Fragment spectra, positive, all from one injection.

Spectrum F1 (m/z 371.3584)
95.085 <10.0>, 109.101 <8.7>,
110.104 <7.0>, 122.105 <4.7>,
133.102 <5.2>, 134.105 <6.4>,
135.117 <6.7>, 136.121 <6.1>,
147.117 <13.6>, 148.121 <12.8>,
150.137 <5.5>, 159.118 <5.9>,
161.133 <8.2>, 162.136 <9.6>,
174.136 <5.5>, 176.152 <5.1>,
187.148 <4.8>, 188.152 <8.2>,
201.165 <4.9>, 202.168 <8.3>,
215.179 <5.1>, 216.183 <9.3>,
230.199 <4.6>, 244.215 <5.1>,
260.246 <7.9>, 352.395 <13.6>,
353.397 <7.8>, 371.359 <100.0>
By mass alone: 161.133 C12H17+, 159.118 C12H15+, 147.117 C11H15+, 135.117 C10H15+, 133.102 C10H13+, 109.101 C8H13+, 95.085 C7H11+. RT = 4338 s

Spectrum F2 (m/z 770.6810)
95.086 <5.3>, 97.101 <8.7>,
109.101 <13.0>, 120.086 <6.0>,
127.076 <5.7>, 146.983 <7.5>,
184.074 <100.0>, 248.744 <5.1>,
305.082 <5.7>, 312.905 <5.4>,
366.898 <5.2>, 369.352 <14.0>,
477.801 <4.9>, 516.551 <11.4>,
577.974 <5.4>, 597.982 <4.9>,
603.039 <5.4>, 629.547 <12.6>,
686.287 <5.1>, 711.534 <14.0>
By mass alone: 127.076 C7H11O2+, 109.101 C8H13+, 97.101 C7H13+, 95.086 C7H11+. RT = 4395 s

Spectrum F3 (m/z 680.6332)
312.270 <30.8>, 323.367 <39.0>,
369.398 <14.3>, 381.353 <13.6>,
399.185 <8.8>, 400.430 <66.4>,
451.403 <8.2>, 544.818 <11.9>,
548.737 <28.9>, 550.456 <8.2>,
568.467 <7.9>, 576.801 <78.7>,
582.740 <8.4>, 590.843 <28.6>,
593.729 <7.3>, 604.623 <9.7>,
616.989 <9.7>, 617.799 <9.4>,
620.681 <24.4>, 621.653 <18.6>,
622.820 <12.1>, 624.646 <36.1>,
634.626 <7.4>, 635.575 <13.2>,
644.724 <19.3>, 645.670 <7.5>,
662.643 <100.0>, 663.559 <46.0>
Reads as inorganic or metal-containing ion. Confidence 0.65. RT = 4401 s

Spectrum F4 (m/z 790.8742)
184.074 <3.2>, 296.332 <0.8> [C20H42N+],
506.567 <0.7> [C35H72N+], 520.584 <0.9> [C36H74N+],
534.599 <14.0> [C37H76N+], 535.602 <5.0>,
536.607 <0.5>, 538.593 <1.1> [C36H76NO+],
562.630 <1.2> [C39H80N+], 772.866 <4.2> [C54H110N+],
773.870 <2.5>, 774.874 <0.5>,
790.876 <100.0> [C54H112NO+ precursor]
[M+H]+ of C54H111NO; a weak lead is N,N-dioctadecyloctadecan-1-amine oxide, CCCCCCCCCCCCCCCCCC[N+]([O-])(CCCCCCCCCCCCCCCCCC)CCCCCCCCCCCCCCCCCC or something close to it. Confidence 0.60. RT = 4380 s.
Possible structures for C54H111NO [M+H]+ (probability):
- N,N-dioctadecyloctadecan-1-amine oxide, CCCCCCCCCCCCCCCCCC[N+]([O-])(CCCCCCCCCCCCCCCCCC)CCCCCCCCCCCCCCCCCC 60%
- something else 40%

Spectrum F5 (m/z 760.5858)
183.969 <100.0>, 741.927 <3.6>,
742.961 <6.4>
Ion formula C42H83NO8P+; adduct and structure open. This scan alone may not settle the call. Some main peaks are unassigned, so the spectrum may be mixed. RT = 4357 s

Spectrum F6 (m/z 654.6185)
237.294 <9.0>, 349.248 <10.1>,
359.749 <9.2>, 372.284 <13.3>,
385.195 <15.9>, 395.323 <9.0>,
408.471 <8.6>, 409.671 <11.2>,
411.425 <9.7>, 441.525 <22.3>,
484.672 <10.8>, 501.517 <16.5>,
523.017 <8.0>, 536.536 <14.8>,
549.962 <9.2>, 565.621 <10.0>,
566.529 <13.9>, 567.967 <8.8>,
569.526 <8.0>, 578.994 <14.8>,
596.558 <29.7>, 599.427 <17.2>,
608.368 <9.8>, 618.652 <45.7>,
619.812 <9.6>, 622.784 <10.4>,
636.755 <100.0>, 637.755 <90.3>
Reads as inorganic or metal-containing ion. Confidence 0.65. RT = 4389 s

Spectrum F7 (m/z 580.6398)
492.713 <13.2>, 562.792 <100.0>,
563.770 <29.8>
Ion formula C39H82NO+; adduct and structure open. This scan alone may not settle the call. RT = 4409 s

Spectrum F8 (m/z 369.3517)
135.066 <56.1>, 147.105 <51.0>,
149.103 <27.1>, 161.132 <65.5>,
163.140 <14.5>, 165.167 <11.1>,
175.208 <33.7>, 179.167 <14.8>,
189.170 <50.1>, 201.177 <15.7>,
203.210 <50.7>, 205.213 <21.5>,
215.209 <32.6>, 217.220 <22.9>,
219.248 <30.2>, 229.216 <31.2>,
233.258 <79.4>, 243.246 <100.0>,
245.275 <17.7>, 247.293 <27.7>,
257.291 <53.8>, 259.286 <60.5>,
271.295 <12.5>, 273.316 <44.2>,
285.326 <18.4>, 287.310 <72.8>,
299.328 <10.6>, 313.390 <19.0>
Ion formula C27H45+; adduct and structure open. This scan alone may not settle the call. Some main peaks are unassigned, so the spectrum may be mixed. RT = 4359 s

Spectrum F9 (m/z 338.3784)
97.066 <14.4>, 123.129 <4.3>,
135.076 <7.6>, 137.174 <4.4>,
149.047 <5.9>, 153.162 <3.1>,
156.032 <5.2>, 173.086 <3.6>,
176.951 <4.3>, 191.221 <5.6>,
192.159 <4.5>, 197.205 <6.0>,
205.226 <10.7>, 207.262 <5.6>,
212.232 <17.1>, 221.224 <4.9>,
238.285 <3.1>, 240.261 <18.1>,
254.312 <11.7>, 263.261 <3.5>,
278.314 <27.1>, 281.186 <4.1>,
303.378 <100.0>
Ion formula probably C23H48N+. This scan alone may not settle the call. Some main peaks are unassigned, so the spectrum may be mixed. RT = 4356 s

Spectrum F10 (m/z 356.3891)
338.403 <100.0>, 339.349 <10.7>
Ion formula C23H50NO+; adduct and structure open. This scan alone may not settle the call. Some main peaks are unassigned, so the spectrum may be mixed. RT = 4407 s

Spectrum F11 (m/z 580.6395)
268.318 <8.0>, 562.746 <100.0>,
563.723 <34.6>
Reads as inorganic or metal-containing ion. This scan alone may not settle the call. Confidence 0.78. RT = 4335 s

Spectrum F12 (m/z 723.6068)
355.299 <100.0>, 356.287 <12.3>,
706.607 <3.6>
Tentatively the lipid CE 22:4 (C49H80O2, [M+Na]+). This scan alone may not settle the call. Confidence 0.64. RT = 4386 s

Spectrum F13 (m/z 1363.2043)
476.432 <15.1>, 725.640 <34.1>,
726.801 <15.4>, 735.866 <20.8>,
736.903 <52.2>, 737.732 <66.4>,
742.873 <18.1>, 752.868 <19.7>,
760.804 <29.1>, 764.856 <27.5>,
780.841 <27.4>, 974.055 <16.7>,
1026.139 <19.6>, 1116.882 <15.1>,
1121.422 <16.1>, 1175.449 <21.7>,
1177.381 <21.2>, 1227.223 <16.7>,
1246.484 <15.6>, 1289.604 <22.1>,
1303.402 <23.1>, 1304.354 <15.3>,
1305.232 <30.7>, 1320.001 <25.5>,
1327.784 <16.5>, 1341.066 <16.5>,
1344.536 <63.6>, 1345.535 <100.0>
Ion formula probably C94H156NO4+. Another ion of the same compound would help confirm this. Some main peaks are unassigned, so the spectrum may be mixed. RT = 4338 s

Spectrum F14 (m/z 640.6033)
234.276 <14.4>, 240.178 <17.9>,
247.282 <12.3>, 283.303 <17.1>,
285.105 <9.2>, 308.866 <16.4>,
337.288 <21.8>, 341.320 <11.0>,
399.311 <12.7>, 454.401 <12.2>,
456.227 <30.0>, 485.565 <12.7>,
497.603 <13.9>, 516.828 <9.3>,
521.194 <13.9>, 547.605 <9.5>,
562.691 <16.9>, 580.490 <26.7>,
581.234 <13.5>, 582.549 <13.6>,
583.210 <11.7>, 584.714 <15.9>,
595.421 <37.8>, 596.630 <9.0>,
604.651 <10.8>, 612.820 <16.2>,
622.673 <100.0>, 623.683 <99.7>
Ion formula probably C43H78NO2+. This scan alone may not settle the call. RT = 4359 s

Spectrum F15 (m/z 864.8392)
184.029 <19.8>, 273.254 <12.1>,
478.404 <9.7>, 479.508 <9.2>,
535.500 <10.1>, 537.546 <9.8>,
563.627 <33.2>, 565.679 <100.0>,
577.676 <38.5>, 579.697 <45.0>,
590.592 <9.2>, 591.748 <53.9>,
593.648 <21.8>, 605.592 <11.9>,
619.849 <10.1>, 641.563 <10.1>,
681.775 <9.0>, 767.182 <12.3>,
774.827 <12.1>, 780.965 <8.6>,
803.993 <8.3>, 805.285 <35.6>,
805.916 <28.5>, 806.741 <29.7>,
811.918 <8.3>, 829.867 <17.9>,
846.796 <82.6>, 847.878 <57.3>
Ion formula C55H110NO5+; adduct and structure open. This scan alone may not settle the call. RT = 4400 s

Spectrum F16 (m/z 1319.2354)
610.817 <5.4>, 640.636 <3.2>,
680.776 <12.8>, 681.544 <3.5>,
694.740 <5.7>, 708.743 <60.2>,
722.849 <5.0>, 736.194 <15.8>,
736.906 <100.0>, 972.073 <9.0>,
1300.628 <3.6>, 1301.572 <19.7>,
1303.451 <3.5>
Ion formula C90H160NO4+; adduct and structure open. Another ion of the same compound would help confirm this. Some main peaks are unassigned, so the spectrum may be mixed. RT = 4404 s

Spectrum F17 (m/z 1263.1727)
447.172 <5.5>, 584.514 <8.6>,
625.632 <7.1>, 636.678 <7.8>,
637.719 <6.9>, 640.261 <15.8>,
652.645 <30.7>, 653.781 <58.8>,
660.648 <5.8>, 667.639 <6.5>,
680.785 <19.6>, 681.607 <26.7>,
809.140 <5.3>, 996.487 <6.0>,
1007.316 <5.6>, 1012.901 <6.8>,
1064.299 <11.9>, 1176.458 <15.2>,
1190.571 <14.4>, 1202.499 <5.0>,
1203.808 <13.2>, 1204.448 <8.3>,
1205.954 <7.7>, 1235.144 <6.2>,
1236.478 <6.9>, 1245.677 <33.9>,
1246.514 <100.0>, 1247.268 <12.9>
Ion formula probably C86H152NO4+. Another ion of the same compound would help confirm this. Some main peaks are unassigned, so the spectrum may be mixed. RT = 4362 s

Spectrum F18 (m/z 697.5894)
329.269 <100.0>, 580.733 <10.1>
Ion formula C47H78NaO2+; adduct and structure open. This scan alone may not settle the call. Some main peaks are unassigned, so the spectrum may be mixed. RT = 4375 s

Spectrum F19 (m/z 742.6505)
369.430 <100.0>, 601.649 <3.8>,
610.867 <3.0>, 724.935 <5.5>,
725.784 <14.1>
Ion formula probably C51H84NO2+. This scan alone may not settle the call. Some main peaks are unassigned, so the spectrum may be mixed. RT = 4351 s

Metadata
Organism: Homo sapiens
Instrument: LTQ Orbitrap Velos
Preparation in this study: MPLEx chloroform/methanol extraction of cells; lipid (organic) phase dried and analysed by LC-MS/MS on an LTQ Orbitrap Velos, HSS T3 column, positive mode.
Method: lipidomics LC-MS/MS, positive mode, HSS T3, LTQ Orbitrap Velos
Treatment: mock infection (no virus)
Material: primary lung fibroblasts
Time: 24 h
Dataset: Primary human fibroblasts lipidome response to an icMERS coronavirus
